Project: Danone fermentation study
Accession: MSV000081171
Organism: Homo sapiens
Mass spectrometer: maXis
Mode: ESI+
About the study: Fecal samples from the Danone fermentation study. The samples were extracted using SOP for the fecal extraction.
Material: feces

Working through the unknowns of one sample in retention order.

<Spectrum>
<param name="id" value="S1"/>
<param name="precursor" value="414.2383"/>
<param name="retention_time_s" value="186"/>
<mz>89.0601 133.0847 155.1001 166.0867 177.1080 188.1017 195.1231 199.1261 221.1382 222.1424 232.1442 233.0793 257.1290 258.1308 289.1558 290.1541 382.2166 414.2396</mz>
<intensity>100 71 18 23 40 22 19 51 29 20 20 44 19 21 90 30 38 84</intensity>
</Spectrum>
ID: By mass alone: 166.0867 C9H12NO2+, 89.0601 C4H9O2+. Commonly read as 89.0601 (polyethylene glycol unit), though other structures fit.

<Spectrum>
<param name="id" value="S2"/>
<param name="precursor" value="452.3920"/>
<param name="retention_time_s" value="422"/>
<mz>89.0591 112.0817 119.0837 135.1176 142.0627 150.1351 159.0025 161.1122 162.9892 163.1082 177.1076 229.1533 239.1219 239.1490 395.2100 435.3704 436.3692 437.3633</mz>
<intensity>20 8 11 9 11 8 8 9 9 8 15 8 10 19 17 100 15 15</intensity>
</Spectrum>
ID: Ion formula probably C24H54NO6+. This scan alone may not settle the call.

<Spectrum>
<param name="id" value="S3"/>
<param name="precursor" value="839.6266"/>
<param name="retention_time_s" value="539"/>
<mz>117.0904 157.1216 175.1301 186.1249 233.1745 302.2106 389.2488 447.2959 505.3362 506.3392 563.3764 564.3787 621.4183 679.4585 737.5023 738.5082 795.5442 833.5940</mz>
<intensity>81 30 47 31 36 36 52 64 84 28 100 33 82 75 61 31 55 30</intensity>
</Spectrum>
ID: No annotation.
